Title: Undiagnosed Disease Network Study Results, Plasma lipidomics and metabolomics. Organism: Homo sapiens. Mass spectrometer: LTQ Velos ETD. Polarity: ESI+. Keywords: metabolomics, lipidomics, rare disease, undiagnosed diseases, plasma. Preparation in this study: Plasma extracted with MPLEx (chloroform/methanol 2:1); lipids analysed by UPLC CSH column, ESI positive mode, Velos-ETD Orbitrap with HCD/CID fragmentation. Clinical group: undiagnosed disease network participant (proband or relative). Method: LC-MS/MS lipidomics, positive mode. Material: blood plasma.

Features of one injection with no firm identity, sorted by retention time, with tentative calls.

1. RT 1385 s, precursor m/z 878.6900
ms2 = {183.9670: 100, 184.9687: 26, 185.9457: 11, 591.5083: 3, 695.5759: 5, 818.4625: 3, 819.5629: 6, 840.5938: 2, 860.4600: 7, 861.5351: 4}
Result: Ion formula probably C52H95NO7P+. What was isolated is the M+2 isotope of that ion.

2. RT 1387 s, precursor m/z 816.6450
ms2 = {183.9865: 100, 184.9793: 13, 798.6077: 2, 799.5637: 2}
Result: Ion formula probably C46H91NO8P+. A better scan would help confirm this.

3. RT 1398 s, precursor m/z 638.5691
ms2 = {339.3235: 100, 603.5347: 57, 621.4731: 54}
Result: Ion formula probably C39H76NO5+.

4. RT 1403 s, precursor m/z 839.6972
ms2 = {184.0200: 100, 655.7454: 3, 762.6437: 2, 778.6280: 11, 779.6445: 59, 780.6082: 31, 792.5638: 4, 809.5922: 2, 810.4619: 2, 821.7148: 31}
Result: Ion formula probably C49H96N2O6P+. A better scan would help confirm this.

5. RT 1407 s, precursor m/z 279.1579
ms2 = {148.9956: 22, 205.0856: (100, "C12H13O3+ (loss of C4H10O)")}
Result: Likely formula C16H22O4 ([M+H]+, ion C16H23O4+). (p = 0.72)

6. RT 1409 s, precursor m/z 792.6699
ms2 = {252.2684: (12, "C17H34N+"), 264.2683: (100, "C18H34N+"), 282.2790: (11, "C18H36NO+"), 612.6072: 3, 614.6226: (5, "C42H80NO+"), 630.6184: 3, 667.6199: 3}
Result: Likely the lipid HexCer 42:2;O2 (C48H91NO8, [M+H-H2O]+). (p = 0.82)

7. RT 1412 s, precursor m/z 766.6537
ms2 = {236.2221: 5, 264.2523: 60, 340.3693: 3, 574.5842: 5, 586.5568: (100, "C39H72NO2+"), 588.6097: 16, 604.6001: (29, "C40H78NO2+"), 641.5986: 4}
Result: Likely the lipid HexCer 40:1;O2 (C46H89NO8, [M+H-H2O]+). (p = 0.73)

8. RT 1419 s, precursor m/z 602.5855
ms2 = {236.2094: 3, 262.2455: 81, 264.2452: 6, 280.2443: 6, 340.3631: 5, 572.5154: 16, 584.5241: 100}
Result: Ion formula C40H76NO2+; adduct and structure open. A better scan would help confirm this. Some main peaks are unassigned, so the spectrum may be mixed.

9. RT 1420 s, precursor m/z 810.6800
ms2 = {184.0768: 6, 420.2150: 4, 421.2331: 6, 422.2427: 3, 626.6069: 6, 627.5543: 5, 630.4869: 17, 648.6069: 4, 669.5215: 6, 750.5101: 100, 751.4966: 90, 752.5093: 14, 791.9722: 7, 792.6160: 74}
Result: Ion formula probably C48H92NO8+. A better scan would help confirm this. Some main peaks are unassigned, so the spectrum may be mixed.

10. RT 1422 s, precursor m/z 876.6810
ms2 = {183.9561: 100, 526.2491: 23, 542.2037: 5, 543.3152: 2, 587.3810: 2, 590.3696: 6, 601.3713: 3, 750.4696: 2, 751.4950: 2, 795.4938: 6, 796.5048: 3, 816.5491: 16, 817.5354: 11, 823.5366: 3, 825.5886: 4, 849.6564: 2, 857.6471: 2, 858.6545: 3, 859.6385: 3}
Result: Ion formula probably C52H95NO7P+. A better scan would help confirm this. (p = 0.79)

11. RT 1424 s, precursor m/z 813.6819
ms2 = {184.0155: (100, "C7H7NO3P+"), 184.7748: 2, 651.6887: 4, 753.6292: 14, 754.5789: 4, 783.4406: 6, 784.1223: 3, 784.7274: 3, 795.6635: 27, 796.6251: 3}
Result: Ion formula probably C47H94N2O6P+. A better scan would help confirm this. (p = 0.69)

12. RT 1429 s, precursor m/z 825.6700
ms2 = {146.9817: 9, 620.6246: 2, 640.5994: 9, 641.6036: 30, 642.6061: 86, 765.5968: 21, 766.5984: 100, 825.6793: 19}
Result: Ion formula probably C46H93N2NaO6P+. What was isolated is the M+2 isotope of that ion.

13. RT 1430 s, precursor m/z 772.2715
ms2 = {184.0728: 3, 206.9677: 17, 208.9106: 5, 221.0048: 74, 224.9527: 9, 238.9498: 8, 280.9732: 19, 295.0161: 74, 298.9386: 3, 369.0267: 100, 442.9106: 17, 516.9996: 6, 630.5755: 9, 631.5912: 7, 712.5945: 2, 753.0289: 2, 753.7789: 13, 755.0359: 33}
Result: Reads as siloxane background ion. A better scan would help confirm this. (p = 0.93)

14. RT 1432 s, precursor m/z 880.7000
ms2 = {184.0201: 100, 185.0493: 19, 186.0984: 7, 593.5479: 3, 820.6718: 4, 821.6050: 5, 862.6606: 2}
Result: Ion formula probably C52H97NO7P+. What was isolated is the M+2 isotope of that ion.

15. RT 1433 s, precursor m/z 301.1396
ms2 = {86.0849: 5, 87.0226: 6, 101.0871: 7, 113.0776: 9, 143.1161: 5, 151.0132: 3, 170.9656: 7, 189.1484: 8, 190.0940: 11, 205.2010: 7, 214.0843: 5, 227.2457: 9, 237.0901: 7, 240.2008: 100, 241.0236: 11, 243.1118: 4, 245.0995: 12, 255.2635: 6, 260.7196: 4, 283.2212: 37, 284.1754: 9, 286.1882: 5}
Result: Ion formula probably C16H22NaO4+. This ion alone may not settle the call.
